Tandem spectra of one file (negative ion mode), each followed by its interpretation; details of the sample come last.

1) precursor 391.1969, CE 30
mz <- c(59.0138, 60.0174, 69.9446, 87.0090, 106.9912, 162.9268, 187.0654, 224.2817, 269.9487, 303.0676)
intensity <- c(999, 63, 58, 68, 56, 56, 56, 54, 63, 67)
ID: The ion is C18H31O9-. A better scan would help confirm this. The spectrum may be mixed. RT = 1236 s.
Annotated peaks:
- 87.0090 C3H3O3-
- 59.0138 C2H3O2-

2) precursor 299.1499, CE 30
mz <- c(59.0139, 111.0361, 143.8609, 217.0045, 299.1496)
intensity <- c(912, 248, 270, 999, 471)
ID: Tentative composition C15H23O6-. A better scan would help confirm this. The spectrum may be mixed. RT = 1233 s

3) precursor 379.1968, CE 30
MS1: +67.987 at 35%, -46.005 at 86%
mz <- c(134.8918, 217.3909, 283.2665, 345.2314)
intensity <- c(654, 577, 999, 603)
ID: Tentative composition C17H31O9-. This ion alone may not settle the call. Much of the strong signal is not assigned to this ion. RT = 1232 s

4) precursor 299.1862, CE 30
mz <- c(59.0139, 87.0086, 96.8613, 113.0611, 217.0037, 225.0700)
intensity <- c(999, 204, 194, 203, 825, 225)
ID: No confident match or formula. The spectrum may be mixed. RT = 1235 s

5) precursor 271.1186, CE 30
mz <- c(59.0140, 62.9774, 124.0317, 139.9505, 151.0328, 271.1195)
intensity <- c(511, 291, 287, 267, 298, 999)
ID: Tentative composition C13H19O6-. A better scan would help confirm this. The spectrum may be mixed. RT = 1234 s

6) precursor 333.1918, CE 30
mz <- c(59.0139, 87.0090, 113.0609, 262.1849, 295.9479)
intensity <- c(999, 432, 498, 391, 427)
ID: Tentative composition C16H29O7-. The spectrum may be mixed. RT = 1235 s.
Annotated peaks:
- 113.0609 C6H9O2-
- 87.0090 C3H3O3-
- 59.0139 C2H3O2-

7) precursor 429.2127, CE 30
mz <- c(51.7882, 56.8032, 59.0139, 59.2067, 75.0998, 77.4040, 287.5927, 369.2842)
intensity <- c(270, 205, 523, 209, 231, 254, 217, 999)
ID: Tentative composition C21H33O9-. This ion alone may not settle the call. Much of the strong signal is not assigned to this ion. The spectrum may be mixed. RT = 1230 s

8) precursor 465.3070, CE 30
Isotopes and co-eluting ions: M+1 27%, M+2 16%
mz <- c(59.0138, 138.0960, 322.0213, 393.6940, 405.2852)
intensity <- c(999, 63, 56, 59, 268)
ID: Precursor loses C2H4O2 to 405.2852. Formula candidates: C23H45O9- (68% of fragment height). Assuming C23H45O9-: assigned ions: 405.2852 C21H41O7-, 59.0138 C2H3O2-. RT = 1234 s

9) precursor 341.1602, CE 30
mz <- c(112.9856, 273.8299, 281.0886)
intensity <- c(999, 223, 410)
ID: Tentative composition C17H25O7-. This ion alone may not settle the call. Much of the strong signal is not assigned to this ion. The spectrum may be mixed. RT = 1231 s

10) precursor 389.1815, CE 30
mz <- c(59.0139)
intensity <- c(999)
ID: The ion is C18H29O9-. A better scan would help confirm this. The spectrum may be mixed. RT = 1229 s.
Annotated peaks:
- 59.0139 C2H3O2-

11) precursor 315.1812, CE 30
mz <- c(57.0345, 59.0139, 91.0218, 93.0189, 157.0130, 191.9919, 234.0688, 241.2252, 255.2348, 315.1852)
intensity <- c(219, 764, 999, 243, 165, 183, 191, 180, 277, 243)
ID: Tentative composition C16H27O6-. A better scan would help confirm this. The spectrum may be mixed. RT = 1231 s

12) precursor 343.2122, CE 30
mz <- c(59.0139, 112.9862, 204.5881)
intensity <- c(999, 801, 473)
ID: Tentative composition C18H31O6-. A better scan would help confirm this. The spectrum may be mixed. RT = 1232 s

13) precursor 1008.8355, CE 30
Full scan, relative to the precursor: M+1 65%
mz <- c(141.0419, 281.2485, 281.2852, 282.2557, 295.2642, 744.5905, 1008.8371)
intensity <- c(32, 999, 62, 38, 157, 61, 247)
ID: Tentative composition C60H115NO8P-. RT = 1234 s.
Annotated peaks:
- 1008.8371 precursor
- 744.5905 C42H83NO7P-
- 295.2642 C19H35O2-
- 281.2852 C19H37O-
- 281.2485 C18H33O2-

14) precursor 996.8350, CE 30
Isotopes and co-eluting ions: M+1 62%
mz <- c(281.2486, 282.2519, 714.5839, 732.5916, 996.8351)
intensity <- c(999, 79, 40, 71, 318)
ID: Ion C59H115NO8P-, likely [M-H]- of C59H116NO8P; structure open. RT = 1230 s.
Annotated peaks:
- 996.8351 precursor
- 732.5916 C41H83NO7P-
- 281.2486 C18H33O2-
Chance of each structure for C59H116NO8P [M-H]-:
- CCCCCCCCC=CCCCCCCCC(=O)OC(COCCCCCCCCCCCCCCCCCC)COP(=O)(O)OCCNC(=O)CCCCCCCCCCCCCCCCC: 24%
- CCCCCCCCC=CCCCCCCCC(=O)OC(COCCCCCCCCCCCCCCCCCCCC)COP(=O)(O)OCCNC(=O)CCCCCCCCCCCCCCC: 13%
- none of these: 63%

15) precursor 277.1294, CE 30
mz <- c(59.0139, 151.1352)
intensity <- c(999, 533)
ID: Tentative composition C12H21O7-. A better scan would help confirm this. The spectrum may be mixed. RT = 1230 s.
Annotated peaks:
- 59.0139 C2H3O2-

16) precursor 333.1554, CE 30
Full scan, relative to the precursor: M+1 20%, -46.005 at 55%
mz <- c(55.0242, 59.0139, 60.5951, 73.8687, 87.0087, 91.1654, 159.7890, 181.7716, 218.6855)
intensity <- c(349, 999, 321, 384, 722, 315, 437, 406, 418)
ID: Tentative composition C15H25O8-. A better scan would help confirm this. Much of the strong signal is not assigned to this ion. RT = 1233 s

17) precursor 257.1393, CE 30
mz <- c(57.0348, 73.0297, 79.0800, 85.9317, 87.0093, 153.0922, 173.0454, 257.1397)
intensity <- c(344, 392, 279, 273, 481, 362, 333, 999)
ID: Tentative composition C13H21O5-. The spectrum may be mixed. RT = 1235 s.
Annotated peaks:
- 257.1397 precursor
- 173.0454 C7H9O5-
- 153.0922 C9H13O2-
- 87.0093 C3H3O3-
- 73.0297 C3H5O2-
- 57.0348 C3H5O-

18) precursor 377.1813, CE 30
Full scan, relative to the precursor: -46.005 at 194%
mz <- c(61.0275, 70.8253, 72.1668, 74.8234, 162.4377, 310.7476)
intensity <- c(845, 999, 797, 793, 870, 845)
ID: Tentative composition C17H29O9-. This ion alone may not settle the call. Much of the strong signal is not assigned to this ion. RT = 1233 s

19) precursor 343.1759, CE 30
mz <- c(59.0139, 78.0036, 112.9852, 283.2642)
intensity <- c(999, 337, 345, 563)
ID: Tentative composition C17H27O7-. The spectrum may be mixed. RT = 1228 s

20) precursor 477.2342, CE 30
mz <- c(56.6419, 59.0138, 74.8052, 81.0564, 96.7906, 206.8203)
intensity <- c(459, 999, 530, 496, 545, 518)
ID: Tentative composition C22H37O11-. A better scan would help confirm this. Much of the strong signal is not assigned to this ion. The spectrum may be mixed. RT = 1231 s

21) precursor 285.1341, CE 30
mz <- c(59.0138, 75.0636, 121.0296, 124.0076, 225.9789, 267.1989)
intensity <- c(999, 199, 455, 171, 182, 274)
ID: The ion is C14H21O6-. A better scan would help confirm this. The spectrum may be mixed. RT = 1229 s.
Annotated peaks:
- 121.0296 C7H5O2-
- 59.0138 C2H3O2-

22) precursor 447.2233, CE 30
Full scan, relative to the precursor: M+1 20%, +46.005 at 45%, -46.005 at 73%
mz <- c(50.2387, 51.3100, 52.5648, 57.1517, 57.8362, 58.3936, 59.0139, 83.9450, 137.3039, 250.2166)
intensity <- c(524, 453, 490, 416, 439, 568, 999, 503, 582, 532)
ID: Tentative composition C21H35O10-. A better scan would help confirm this. Much of the strong signal is not assigned to this ion. RT = 1229 s

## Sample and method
Sample origin: Caenorhabditis elegans
Instrument: Thermo Orbitrap ID-X Tribrid
Study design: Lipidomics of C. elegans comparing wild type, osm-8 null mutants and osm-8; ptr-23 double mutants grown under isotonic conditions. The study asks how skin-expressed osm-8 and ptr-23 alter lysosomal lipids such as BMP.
Material: whole worms (day 1 adults)
Genotype: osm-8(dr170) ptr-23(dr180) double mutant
Medium: NGM plates with OP50, 51 mM NaCl
Time: day 1 adult
Method: negative mode lipidomics, C18
Project: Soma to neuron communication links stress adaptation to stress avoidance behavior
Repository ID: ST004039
